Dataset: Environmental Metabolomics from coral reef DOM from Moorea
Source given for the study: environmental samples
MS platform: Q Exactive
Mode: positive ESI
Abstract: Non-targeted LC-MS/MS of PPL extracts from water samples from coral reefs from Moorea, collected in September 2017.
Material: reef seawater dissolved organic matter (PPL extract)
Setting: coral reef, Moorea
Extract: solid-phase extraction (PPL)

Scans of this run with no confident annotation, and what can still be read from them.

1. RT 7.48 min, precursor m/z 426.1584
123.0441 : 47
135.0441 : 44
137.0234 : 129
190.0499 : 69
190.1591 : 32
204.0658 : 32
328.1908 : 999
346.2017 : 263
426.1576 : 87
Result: Best ion formula, uncertain: C20H28NO7S+. Estimated probability 0.51.
Peaks:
  m/z 123.0441 C7H7O2+
  m/z 135.0441 C8H7O2+
  m/z 137.0234 C7H5O3+
  m/z 190.0499 C10H8NO3+
  m/z 328.1908 C20H26NO3+
  m/z 346.2017 C20H28NO4+
  m/z 426.1576 precursor

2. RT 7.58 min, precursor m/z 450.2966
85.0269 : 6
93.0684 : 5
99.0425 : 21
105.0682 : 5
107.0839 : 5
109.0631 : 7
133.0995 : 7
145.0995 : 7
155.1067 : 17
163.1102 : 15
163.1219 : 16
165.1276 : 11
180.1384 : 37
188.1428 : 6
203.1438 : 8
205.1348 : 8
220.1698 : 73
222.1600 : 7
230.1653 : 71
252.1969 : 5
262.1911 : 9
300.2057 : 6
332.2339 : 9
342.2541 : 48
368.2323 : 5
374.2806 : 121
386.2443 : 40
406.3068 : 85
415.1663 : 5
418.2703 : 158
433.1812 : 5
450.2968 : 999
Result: C24H40N3O5+; most likely C24H39N3O5 as [M+H]+. No structure assigned. Estimated probability 0.84.
Peaks:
  m/z 155.1067 C9H15O2+
  m/z 165.1276 C11H17O+
  m/z 180.1384 C11H18NO+
  m/z 203.1438 C14H19O+
  m/z 220.1698 C14H22NO+
  m/z 222.1600 C12H20N3O+
  m/z 230.1653 C14H20N3+
  m/z 262.1911 C15H24N3O+
  m/z 332.2339 C19H30N3O2+
  m/z 342.2541 C21H32N3O+
  m/z 374.2806 C22H36N3O2+
  m/z 386.2443 C22H32N3O3+
  m/z 406.3068 C23H40N3O3+
  m/z 418.2703 C23H36N3O4+
  m/z 450.2968 precursor

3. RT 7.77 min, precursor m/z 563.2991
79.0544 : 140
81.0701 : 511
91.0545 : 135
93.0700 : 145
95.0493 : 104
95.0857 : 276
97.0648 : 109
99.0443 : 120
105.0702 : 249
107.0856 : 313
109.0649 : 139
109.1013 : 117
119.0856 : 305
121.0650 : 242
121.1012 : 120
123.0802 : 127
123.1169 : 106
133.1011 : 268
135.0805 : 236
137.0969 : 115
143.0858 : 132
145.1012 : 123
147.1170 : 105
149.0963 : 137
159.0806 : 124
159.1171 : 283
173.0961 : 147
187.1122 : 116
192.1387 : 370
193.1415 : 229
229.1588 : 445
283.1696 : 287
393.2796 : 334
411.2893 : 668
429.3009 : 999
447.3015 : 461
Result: Fragments with one fitting formula: 159.1171 C12H15+, 149.0963 C10H13O+, 147.1170 C11H15+, 145.1012 C11H13+, 143.0858 C11H11+, 135.0805 C9H11O+, 133.1011 C10H13+, 123.1169 C9H15+, 123.0802 C8H11O+, 121.1012 C9H13+, 121.0650 C8H9O+, 119.0856 C9H11+, 109.1013 C8H13+, 109.0649 C7H9O+, 107.0856 C8H11+, 105.0702 C8H9+, 99.0443 C5H7O2+, 97.0648 C6H9O+, 95.0857 C7H11+, 95.0493 C6H7O+, 93.0700 C7H9+, 91.0545 C7H7+, 81.0701 C6H9+, 79.0544 C6H7+. No formula scored well. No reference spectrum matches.

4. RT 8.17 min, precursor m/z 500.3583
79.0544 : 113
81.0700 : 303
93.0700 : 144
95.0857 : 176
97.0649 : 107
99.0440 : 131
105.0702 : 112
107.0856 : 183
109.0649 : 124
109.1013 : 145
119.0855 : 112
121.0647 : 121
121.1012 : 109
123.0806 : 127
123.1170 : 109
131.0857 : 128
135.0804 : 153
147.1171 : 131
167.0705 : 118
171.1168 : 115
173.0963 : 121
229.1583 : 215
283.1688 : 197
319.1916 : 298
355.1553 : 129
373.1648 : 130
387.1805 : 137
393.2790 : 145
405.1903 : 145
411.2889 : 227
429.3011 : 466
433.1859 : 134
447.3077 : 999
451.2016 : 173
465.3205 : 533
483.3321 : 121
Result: Best ion formula, uncertain: C27H50NO7+. Estimated probability 0.81.
Peaks:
  m/z 79.0544 C6H7+
  m/z 81.0700 C6H9+
  m/z 93.0700 C7H9+
  m/z 95.0857 C7H11+
  m/z 97.0649 C6H9O+
  m/z 99.0440 C5H7O2+
  m/z 105.0702 C8H9+
  m/z 107.0856 C8H11+
  m/z 109.0649 C7H9O+
  m/z 109.1013 C8H13+
  m/z 119.0855 C9H11+
  m/z 121.0647 C8H9O+
  m/z 121.1012 C9H13+
  m/z 123.0806 C8H11O+
  m/z 123.1170 C9H15+
  m/z 131.0857 C10H11+
  m/z 135.0804 C9H11O+
  m/z 147.1171 C11H15+
  m/z 167.0705 C9H11O3+
  m/z 171.1168 C13H15+
  m/z 173.0963 C12H13O+
  m/z 229.1583 C16H21O+
  m/z 411.2889 C27H39O3+
  m/z 429.3011 C27H41O4+
  m/z 465.3205 C27H45O6+
  m/z 483.3321 C27H47O7+

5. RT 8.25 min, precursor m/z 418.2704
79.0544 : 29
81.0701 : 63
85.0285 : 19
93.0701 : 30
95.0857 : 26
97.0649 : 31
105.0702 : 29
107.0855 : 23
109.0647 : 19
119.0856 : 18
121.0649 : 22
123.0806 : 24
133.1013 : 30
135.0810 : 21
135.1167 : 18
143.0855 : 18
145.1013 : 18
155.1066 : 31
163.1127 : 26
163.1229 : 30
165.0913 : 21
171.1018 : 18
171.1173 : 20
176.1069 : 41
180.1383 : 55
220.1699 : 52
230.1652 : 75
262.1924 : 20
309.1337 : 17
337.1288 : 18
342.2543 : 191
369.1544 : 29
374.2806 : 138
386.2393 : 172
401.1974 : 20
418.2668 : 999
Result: Neutral losses: CO2 to 374.2806. Fragments with one fitting formula: 171.1173 C13H15+, 171.1018 C9H15O3+, 165.0913 C10H13O2+, 163.1229 C10H15N2+, 155.1066 C9H15O2+, 145.1013 C11H13+, 143.0855 C11H11+, 135.1167 C10H15+, 135.0810 C9H11O+, 133.1013 C10H13+, 123.0806 C8H11O+, 121.0649 C8H9O+, 119.0856 C9H11+, 109.0647 C7H9O+, 107.0855 C8H11+, 105.0702 C8H9+, 97.0649 C6H9O+, 95.0857 C7H11+, 93.0701 C7H9+, 85.0285 C4H5O2+, 81.0701 C6H9+, 79.0544 C6H7+. No formula scored well. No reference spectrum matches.

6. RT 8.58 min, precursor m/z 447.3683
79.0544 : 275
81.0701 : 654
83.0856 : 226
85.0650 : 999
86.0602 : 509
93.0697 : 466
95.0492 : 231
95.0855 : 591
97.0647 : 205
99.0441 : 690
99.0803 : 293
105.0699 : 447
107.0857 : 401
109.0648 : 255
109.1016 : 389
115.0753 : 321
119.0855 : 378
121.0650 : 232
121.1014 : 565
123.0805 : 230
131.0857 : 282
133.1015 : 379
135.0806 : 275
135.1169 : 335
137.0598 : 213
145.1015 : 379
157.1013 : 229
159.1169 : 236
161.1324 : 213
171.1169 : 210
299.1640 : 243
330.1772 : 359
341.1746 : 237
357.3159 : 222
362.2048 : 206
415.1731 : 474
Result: Fragments with one fitting formula: 171.1169 C13H15+, 161.1324 C12H17+, 159.1169 C12H15+, 157.1013 C12H13+, 145.1015 C11H13+, 137.0598 C8H9O2+, 135.1169 C10H15+, 135.0806 C9H11O+, 133.1015 C10H13+, 131.0857 C10H11+, 123.0805 C8H11O+, 121.1014 C9H13+, 121.0650 C8H9O+, 119.0855 C9H11+, 115.0753 C6H11O2+, 109.1016 C8H13+, 109.0648 C7H9O+, 107.0857 C8H11+, 105.0699 C8H9+, 99.0803 C6H11O+, 99.0441 C5H7O2+, 97.0647 C6H9O+, 95.0855 C7H11+, 95.0492 C6H7O+, 93.0697 C7H9+, 86.0602 C4H8NO+, 85.0650 C5H9O+, 83.0856 C6H11+, 81.0701 C6H9+, 79.0544 C6H7+. No formula scored well. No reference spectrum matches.

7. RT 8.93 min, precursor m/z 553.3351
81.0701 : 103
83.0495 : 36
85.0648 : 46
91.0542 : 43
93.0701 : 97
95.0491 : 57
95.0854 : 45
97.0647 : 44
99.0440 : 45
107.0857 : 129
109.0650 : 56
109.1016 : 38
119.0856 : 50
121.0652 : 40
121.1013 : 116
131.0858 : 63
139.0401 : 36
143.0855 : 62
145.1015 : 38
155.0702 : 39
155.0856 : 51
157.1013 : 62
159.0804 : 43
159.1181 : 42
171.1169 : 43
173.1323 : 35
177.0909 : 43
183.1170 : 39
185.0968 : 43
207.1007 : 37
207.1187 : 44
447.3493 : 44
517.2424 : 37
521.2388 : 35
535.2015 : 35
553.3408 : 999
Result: Fragments with one fitting formula: 173.1323 C13H17+, 171.1169 C13H15+, 157.1013 C12H13+, 155.0856 C12H11+, 155.0702 C8H11O3+, 145.1015 C11H13+, 143.0855 C11H11+, 131.0858 C10H11+, 121.1013 C9H13+, 121.0652 C8H9O+, 119.0856 C9H11+, 109.1016 C8H13+, 109.0650 C7H9O+, 107.0857 C8H11+, 99.0440 C5H7O2+, 97.0647 C6H9O+, 95.0854 C7H11+, 95.0491 C6H7O+, 93.0701 C7H9+, 91.0542 C7H7+, 85.0648 C5H9O+, 83.0495 C5H7O+, 81.0701 C6H9+. Commonly read as 91.0542 (benzyl or tropylium), though other structures fit. No formula scored well. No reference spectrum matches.

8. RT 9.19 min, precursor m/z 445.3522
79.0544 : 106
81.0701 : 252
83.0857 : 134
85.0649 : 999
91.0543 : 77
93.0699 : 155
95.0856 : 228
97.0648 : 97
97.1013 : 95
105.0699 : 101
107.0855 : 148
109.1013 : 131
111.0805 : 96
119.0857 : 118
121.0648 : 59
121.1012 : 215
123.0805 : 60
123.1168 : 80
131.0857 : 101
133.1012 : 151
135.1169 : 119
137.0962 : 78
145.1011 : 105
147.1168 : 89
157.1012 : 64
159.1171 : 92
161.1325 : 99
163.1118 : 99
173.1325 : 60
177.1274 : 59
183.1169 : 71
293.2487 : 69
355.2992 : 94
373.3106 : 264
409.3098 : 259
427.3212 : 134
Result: Ranked ion formulas (unconfirmed): C25H49O6+ (score 0.76, explains 89%). The first would be C25H48O6 as [M+H]+. If C25H49O6+: assigned ions: 373.3106 C25H41O2+, 355.2992 C25H39O+, 183.1169 C14H15+, 177.1274 C12H17O+, 173.1325 C13H17+, 163.1118 C11H15O+, 161.1325 C12H17+, 159.1171 C12H15+, 157.1012 C12H13+, 147.1168 C11H15+, 145.1011 C11H13+, 137.0962 C9H13O+, 135.1169 C10H15+, 133.1012 C10H13+, 131.0857 C10H11+, 123.1168 C9H15+, 123.0805 C8H11O+, 121.1012 C9H13+, 121.0648 C8H9O+, 119.0857 C9H11+, 111.0805 C7H11O+, 109.1013 C8H13+, 107.0855 C8H11+, 105.0699 C8H9+, 97.1013 C7H13+, 97.0648 C6H9O+, 95.0856 C7H11+, 93.0699 C7H9+, 91.0543 C7H7+, 85.0649 C5H9O+, 83.0857 C6H11+, 81.0701 C6H9+, 79.0544 C6H7+. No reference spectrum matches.

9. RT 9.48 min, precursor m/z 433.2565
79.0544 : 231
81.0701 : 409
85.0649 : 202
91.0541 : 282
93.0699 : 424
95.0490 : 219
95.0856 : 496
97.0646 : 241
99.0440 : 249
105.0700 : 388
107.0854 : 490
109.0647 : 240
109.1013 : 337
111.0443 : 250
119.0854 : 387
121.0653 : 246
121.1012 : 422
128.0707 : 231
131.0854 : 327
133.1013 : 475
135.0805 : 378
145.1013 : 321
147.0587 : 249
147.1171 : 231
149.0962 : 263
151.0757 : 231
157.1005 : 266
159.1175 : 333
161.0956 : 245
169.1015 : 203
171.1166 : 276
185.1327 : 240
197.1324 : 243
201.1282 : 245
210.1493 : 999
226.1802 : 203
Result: Fragments with one fitting formula: 171.1166 C13H15+, 169.1015 C13H13+, 151.0757 C9H11O2+, 149.0962 C10H13O+, 147.1171 C11H15+, 145.1013 C11H13+, 135.0805 C9H11O+, 133.1013 C10H13+, 131.0854 C10H11+, 128.0707 C6H10NO2+, 121.1012 C9H13+, 121.0653 C8H9O+, 119.0854 C9H11+, 111.0443 C6H7O2+, 109.1013 C8H13+, 109.0647 C7H9O+, 107.0854 C8H11+, 105.0700 C8H9+, 99.0440 C5H7O2+, 97.0646 C6H9O+, 95.0856 C7H11+, 95.0490 C6H7O+, 93.0699 C7H9+, 91.0541 C7H7+, 85.0649 C5H9O+, 81.0701 C6H9+, 79.0544 C6H7+. Commonly read as 91.0541 (benzyl or tropylium), though other structures fit. No formula scored well. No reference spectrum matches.

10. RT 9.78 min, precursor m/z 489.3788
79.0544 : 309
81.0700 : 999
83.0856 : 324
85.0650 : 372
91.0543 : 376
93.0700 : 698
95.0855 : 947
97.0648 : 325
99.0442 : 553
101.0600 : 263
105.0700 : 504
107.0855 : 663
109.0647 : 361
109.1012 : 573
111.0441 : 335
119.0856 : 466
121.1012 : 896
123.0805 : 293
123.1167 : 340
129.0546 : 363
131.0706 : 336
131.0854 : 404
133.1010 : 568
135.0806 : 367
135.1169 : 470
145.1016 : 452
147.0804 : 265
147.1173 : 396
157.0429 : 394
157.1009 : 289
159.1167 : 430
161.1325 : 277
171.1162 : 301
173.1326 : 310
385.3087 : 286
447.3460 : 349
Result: Best ion formula, uncertain: C27H53O7+. This ion alone may not settle the call. Estimated probability 0.82.
Peaks:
  m/z 79.0544 C6H7+
  m/z 81.0700 C6H9+
  m/z 83.0856 C6H11+
  m/z 85.0650 C5H9O+
  m/z 91.0543 C7H7+
  m/z 93.0700 C7H9+
  m/z 95.0855 C7H11+
  m/z 97.0648 C6H9O+
  m/z 99.0442 C5H7O2+
  m/z 101.0600 C5H9O2+
  m/z 105.0700 C8H9+
  m/z 107.0855 C8H11+
  m/z 109.0647 C7H9O+
  m/z 109.1012 C8H13+
  m/z 111.0441 C6H7O2+
  m/z 119.0856 C9H11+
  m/z 121.1012 C9H13+
  m/z 123.0805 C8H11O+
  m/z 123.1167 C9H15+
  m/z 129.0546 C6H9O3+
  m/z 131.0706 C6H11O3+
  m/z 131.0854 C10H11+
  m/z 133.1010 C10H13+
  m/z 135.0806 C9H11O+
  m/z 135.1169 C10H15+
  m/z 145.1016 C11H13+
  m/z 147.0804 C10H11O+
  m/z 147.1173 C11H15+
  m/z 157.1009 C12H13+
  m/z 159.1167 C12H15+
  m/z 161.1325 C12H17+
  m/z 171.1162 C13H15+
  m/z 173.1326 C13H17+

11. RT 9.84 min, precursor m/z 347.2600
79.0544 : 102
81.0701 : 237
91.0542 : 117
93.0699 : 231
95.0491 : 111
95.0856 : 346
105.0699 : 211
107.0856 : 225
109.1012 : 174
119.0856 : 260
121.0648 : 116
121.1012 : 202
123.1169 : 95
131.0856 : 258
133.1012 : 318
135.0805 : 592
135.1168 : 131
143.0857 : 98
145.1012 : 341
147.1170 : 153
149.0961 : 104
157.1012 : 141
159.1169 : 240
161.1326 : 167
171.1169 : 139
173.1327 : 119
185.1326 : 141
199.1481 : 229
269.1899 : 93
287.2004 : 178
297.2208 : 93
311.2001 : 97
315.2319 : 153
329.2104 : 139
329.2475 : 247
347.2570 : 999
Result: Fragments with one fitting formula: 173.1327 C13H17+, 171.1169 C13H15+, 161.1326 C12H17+, 159.1169 C12H15+, 157.1012 C12H13+, 149.0961 C10H13O+, 147.1170 C11H15+, 145.1012 C11H13+, 143.0857 C11H11+, 135.1168 C10H15+, 135.0805 C9H11O+, 133.1012 C10H13+, 131.0856 C10H11+, 123.1169 C9H15+, 121.1012 C9H13+, 121.0648 C8H9O+, 119.0856 C9H11+, 109.1012 C8H13+, 107.0856 C8H11+, 105.0699 C8H9+, 95.0856 C7H11+, 95.0491 C6H7O+, 93.0699 C7H9+, 91.0542 C7H7+, 81.0701 C6H9+, 79.0544 C6H7+. Commonly read as 91.0542 (benzyl or tropylium), though other structures fit. No formula scored well. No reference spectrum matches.

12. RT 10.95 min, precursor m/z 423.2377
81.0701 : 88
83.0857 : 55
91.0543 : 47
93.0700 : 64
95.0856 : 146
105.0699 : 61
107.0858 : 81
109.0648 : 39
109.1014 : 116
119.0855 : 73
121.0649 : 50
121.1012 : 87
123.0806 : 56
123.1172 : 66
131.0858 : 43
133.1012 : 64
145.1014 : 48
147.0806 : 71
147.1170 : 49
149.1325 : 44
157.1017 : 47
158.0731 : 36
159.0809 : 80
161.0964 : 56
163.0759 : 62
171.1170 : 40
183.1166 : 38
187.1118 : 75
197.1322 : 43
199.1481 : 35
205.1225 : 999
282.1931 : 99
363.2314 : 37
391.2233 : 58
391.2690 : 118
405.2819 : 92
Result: Best ion formula, uncertain: C23H35O7+. Estimated probability 0.52.
Peaks:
  m/z 81.0701 C6H9+
  m/z 83.0857 C6H11+
  m/z 91.0543 C7H7+
  m/z 93.0700 C7H9+
  m/z 95.0856 C7H11+
  m/z 105.0699 C8H9+
  m/z 107.0858 C8H11+
  m/z 109.1014 C8H13+
  m/z 119.0855 C9H11+
  m/z 121.0649 C8H9O+
  m/z 121.1012 C9H13+
  m/z 123.0806 C8H11O+
  m/z 123.1172 C9H15+
  m/z 131.0858 C10H11+
  m/z 133.1012 C10H13+
  m/z 145.1014 C11H13+
  m/z 147.0806 C10H11O+
  m/z 147.1170 C11H15+
  m/z 149.1325 C11H17+
  m/z 157.1017 C12H13+
  m/z 159.0809 C11H11O+
  m/z 161.0964 C11H13O+
  m/z 163.0759 C10H11O2+
  m/z 187.1118 C13H15O+
  m/z 197.1322 C15H17+
  m/z 205.1225 C13H17O2+

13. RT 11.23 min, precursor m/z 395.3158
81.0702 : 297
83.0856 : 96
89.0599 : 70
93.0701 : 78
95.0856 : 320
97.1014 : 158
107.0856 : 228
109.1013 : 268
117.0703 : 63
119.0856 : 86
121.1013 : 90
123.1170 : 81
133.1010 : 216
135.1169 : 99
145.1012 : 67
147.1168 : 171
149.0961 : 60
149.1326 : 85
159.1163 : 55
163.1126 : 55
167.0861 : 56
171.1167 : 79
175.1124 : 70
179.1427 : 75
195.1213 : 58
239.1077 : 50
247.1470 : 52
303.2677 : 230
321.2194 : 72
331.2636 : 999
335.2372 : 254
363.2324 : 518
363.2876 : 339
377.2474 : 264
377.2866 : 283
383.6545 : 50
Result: Best ion formula, uncertain: C24H43O4+. Estimated probability 0.81.
Peaks:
  m/z 81.0702 C6H9+
  m/z 83.0856 C6H11+
  m/z 93.0701 C7H9+
  m/z 95.0856 C7H11+
  m/z 97.1014 C7H13+
  m/z 107.0856 C8H11+
  m/z 109.1013 C8H13+
  m/z 117.0703 C9H9+
  m/z 119.0856 C9H11+
  m/z 121.1013 C9H13+
  m/z 123.1170 C9H15+
  m/z 133.1010 C10H13+
  m/z 135.1169 C10H15+
  m/z 145.1012 C11H13+
  m/z 147.1168 C11H15+
  m/z 149.0961 C10H13O+
  m/z 149.1326 C11H17+
  m/z 159.1163 C12H15+
  m/z 163.1126 C11H15O+
  m/z 167.0861 C13H11+
  m/z 171.1167 C13H15+
  m/z 175.1124 C12H15O+
  m/z 179.1427 C12H19O+
  m/z 303.2677 C21H35O+
  m/z 331.2636 C22H35O2+

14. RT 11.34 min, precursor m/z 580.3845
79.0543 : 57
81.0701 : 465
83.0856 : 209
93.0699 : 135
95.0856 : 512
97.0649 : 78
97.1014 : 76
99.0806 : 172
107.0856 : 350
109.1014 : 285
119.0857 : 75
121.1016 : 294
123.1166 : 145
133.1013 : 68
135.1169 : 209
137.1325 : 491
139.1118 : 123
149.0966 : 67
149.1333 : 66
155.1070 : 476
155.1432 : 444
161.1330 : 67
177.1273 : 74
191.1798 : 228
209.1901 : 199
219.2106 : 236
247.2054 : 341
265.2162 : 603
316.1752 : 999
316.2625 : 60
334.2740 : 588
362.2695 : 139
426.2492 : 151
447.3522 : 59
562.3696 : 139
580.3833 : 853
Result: C32H54NO8+; most likely C32H53NO8 as [M+H]+. No structure assigned. Estimated probability 0.73.
Peaks:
  m/z 79.0543 C6H7+
  m/z 81.0701 C6H9+
  m/z 83.0856 C6H11+
  m/z 93.0699 C7H9+
  m/z 95.0856 C7H11+
  m/z 97.0649 C6H9O+
  m/z 97.1014 C7H13+
  m/z 99.0806 C6H11O+
  m/z 107.0856 C8H11+
  m/z 109.1014 C8H13+
  m/z 119.0857 C9H11+
  m/z 121.1016 C9H13+
  m/z 123.1166 C9H15+
  m/z 133.1013 C10H13+
  m/z 135.1169 C10H15+
  m/z 137.1325 C10H17+
  m/z 139.1118 C9H15O+
  m/z 149.0966 C10H13O+
  m/z 149.1333 C11H17+
  m/z 155.1070 C9H15O2+
  m/z 155.1432 C10H19O+
  m/z 161.1330 C12H17+
  m/z 177.1273 C12H17O+
  m/z 191.1798 C14H23+
  m/z 209.1901 C14H25O+
  m/z 219.2106 C16H27+
  m/z 247.2054 C17H27O+
  m/z 265.2162 C17H29O2+
  m/z 316.1752 C15H26NO6+
  m/z 334.2740 C21H36NO2+
  m/z 362.2695 C22H36NO3+
  m/z 426.2492 C22H36NO7+
  m/z 580.3833 precursor

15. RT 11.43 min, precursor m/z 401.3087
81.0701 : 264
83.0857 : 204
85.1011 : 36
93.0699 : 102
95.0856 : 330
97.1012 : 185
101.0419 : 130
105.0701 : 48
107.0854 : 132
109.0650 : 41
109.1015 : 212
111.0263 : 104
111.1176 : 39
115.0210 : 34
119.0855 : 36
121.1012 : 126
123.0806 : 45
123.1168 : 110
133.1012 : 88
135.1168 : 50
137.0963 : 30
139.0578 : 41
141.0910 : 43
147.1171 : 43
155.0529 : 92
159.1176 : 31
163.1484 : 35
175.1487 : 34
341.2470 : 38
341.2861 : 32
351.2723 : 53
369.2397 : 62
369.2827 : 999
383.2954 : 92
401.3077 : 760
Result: Best ion formula, uncertain: C23H45O3S+. Estimated probability 0.56.
Peaks:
  m/z 81.0701 C6H9+
  m/z 83.0857 C6H11+
  m/z 93.0699 C7H9+
  m/z 95.0856 C7H11+
  m/z 97.1012 C7H13+
  m/z 101.0419 C5H9S+
  m/z 105.0701 C8H9+
  m/z 107.0854 C8H11+
  m/z 109.0650 C7H9O+
  m/z 109.1015 C8H13+
  m/z 111.0263 C6H7S+
  m/z 121.1012 C9H13+
  m/z 123.0806 C8H11O+
  m/z 123.1168 C9H15+
  m/z 133.1012 C10H13+
  m/z 135.1168 C10H15+
  m/z 139.0578 C8H11S+
  m/z 141.0910 C8H13O2+
  m/z 147.1171 C11H15+
  m/z 155.0529 C8H11OS+
  m/z 351.2723 C22H39OS+
  m/z 369.2827 C22H41O2S+
  m/z 401.3077 precursor
